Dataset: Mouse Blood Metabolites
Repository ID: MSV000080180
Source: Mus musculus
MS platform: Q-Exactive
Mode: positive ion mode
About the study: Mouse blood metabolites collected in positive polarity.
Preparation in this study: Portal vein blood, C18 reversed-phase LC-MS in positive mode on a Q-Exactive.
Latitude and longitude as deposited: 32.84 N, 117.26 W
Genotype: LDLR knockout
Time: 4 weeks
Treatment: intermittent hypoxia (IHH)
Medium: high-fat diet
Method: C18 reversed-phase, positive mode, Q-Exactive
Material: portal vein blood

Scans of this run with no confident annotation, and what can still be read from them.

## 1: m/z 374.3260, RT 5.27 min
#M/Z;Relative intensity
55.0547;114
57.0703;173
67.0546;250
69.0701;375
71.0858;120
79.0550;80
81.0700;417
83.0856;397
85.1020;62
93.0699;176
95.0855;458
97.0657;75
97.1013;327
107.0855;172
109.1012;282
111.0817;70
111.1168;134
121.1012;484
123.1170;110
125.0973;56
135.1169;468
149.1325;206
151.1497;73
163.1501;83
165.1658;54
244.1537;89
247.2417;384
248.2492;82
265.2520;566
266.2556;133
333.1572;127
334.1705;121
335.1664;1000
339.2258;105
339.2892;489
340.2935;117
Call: Composition C21H44NO4+; not identified further. Estimated probability 1.00.
Annotated peaks: m/z 55.0547 C4H7+; m/z 57.0703 C4H9+; m/z 67.0546 C5H7+; m/z 69.0701 C5H9+; m/z 71.0858 C5H11+; m/z 79.0550 C6H7+; m/z 81.0700 C6H9+; m/z 83.0856 C6H11+; m/z 85.1020 C6H13+; m/z 93.0699 C7H9+; m/z 95.0855 C7H11+; m/z 97.0657 C6H9O+; m/z 97.1013 C7H13+; m/z 107.0855 C8H11+; m/z 109.1012 C8H13+; m/z 111.0817 C7H11O+; m/z 111.1168 C8H15+; m/z 121.1012 C9H13+; m/z 123.1170 C9H15+; m/z 125.0973 C8H13O+; m/z 135.1169 C10H15+; m/z 149.1325 C11H17+; m/z 247.2417 C18H31+; m/z 265.2520 C18H33O+; m/z 339.2892 C21H39O3+

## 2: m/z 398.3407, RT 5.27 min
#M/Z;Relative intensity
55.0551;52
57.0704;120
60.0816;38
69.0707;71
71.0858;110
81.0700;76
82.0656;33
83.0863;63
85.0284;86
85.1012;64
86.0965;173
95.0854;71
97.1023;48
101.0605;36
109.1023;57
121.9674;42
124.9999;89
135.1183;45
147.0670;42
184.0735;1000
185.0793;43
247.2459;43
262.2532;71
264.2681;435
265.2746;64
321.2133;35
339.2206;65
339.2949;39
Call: Low-mass fragments fit 109.1023 C8H13+, 95.0854 C7H11+, 86.0965 C5H12N+, 85.1012 C6H13+, 85.0284 C4H5O2+, 83.0863 C6H11+, 81.0700 C6H9+, 71.0858 C5H11+, 69.0707 C5H9+, 57.0704 C4H9+, 55.0551 C4H7+.

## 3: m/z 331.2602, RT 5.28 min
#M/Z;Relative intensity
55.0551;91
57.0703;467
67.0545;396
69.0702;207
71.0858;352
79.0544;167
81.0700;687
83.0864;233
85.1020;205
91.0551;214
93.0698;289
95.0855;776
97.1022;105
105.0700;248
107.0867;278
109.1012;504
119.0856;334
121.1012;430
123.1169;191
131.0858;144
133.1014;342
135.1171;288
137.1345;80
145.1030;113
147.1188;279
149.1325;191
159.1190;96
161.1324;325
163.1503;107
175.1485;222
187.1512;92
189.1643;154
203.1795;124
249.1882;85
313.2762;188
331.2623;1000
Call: Best ion formula, uncertain: C22H35O2+. Estimated probability 0.80.
Annotated peaks: m/z 55.0551 C4H7+; m/z 57.0703 C4H9+; m/z 67.0545 C5H7+; m/z 69.0702 C5H9+; m/z 71.0858 C5H11+; m/z 79.0544 C6H7+; m/z 81.0700 C6H9+; m/z 83.0864 C6H11+; m/z 85.1020 C6H13+; m/z 91.0551 C7H7+; m/z 93.0698 C7H9+; m/z 95.0855 C7H11+; m/z 97.1022 C7H13+; m/z 105.0700 C8H9+; m/z 107.0867 C8H11+; m/z 109.1012 C8H13+; m/z 119.0856 C9H11+; m/z 121.1012 C9H13+; m/z 123.1169 C9H15+; m/z 131.0858 C10H11+; m/z 133.1014 C10H13+; m/z 135.1171 C10H15+; m/z 149.1325 C11H17+; m/z 161.1324 C12H17+; m/z 175.1485 C13H19+; m/z 189.1643 C14H21+; m/z 203.1795 C15H23+; m/z 331.2623 precursor

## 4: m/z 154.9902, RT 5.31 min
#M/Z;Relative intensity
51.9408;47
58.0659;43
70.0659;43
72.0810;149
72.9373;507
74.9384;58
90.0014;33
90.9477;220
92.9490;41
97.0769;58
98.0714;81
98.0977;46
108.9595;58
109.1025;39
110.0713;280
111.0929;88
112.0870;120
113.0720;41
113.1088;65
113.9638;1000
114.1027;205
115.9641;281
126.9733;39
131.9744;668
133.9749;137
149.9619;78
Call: Reads as inorganic or metal-containing ion. Estimated probability 0.80.

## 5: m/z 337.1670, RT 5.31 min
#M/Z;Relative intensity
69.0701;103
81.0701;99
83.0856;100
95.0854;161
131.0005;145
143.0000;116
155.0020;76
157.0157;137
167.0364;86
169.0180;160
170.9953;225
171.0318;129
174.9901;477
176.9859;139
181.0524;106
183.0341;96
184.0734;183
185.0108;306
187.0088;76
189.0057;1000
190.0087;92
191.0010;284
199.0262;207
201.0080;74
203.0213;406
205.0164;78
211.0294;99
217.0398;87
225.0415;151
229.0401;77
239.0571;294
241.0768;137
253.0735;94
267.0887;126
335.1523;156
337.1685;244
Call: Reads as metal adduct ion. Estimated probability 0.88.

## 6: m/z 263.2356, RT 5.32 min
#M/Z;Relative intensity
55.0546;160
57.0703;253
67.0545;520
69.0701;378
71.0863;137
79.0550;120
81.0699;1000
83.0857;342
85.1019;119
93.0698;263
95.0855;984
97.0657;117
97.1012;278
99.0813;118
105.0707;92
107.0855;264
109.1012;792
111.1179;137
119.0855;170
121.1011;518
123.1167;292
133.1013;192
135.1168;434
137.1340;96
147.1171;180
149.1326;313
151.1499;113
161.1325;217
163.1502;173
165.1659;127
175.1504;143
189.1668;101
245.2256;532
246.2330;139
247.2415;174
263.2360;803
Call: Composition C18H31O+; not identified further. Class: Fatty Acyls. Estimated probability 1.00.
Annotated peaks: m/z 55.0546 C4H7+; m/z 57.0703 C4H9+; m/z 67.0545 C5H7+; m/z 69.0701 C5H9+; m/z 71.0863 C5H11+; m/z 79.0550 C6H7+; m/z 81.0699 C6H9+; m/z 83.0857 C6H11+; m/z 85.1019 C6H13+; m/z 93.0698 C7H9+; m/z 95.0855 C7H11+; m/z 97.0657 C6H9O+; m/z 97.1012 C7H13+; m/z 99.0813 C6H11O+; m/z 105.0707 C8H9+; m/z 107.0855 C8H11+; m/z 109.1012 C8H13+; m/z 111.1179 C8H15+; m/z 119.0855 C9H11+; m/z 121.1011 C9H13+; m/z 123.1167 C9H15+; m/z 133.1013 C10H13+; m/z 135.1168 C10H15+; m/z 147.1171 C11H15+; m/z 149.1326 C11H17+; m/z 161.1325 C12H17+; m/z 245.2256 C18H29+; m/z 246.2330 C18H30+•; m/z 263.2360 precursor

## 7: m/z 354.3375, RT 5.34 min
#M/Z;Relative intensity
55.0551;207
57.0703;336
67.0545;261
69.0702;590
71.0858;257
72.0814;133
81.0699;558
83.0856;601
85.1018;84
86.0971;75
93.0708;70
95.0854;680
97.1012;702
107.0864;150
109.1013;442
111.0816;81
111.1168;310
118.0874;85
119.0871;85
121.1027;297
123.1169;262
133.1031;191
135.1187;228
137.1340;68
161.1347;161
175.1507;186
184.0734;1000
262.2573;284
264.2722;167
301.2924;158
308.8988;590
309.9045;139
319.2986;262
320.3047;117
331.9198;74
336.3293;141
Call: Low-mass fragments fit 123.1169 C9H15+, 118.0874 C5H12NO2+, 111.1168 C8H15+, 111.0816 C7H11O+, 109.1013 C8H13+, 107.0864 C8H11+, 97.1012 C7H13+, 95.0854 C7H11+, 93.0708 C7H9+, 86.0971 C5H12N+, 85.1018 C6H13+, 83.0856 C6H11+, 81.0699 C6H9+, 72.0814 C4H10N+, 71.0858 C5H11+, 69.0702 C5H9+, 67.0545 C5H7+, 57.0703 C4H9+, 55.0551 C4H7+.

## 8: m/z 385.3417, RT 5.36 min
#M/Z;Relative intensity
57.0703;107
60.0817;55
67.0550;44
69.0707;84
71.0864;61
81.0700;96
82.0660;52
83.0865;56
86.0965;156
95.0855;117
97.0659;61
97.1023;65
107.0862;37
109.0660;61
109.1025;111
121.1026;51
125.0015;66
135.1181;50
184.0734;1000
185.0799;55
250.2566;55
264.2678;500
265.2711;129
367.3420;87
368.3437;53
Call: Low-mass fragments fit 97.1023 C7H13+, 97.0659 C6H9O+, 95.0855 C7H11+, 86.0965 C5H12N+, 83.0865 C6H11+, 82.0660 C5H8N+, 81.0700 C6H9+, 71.0864 C5H11+, 69.0707 C5H9+, 60.0817 C3H10N+, 57.0703 C4H9+.
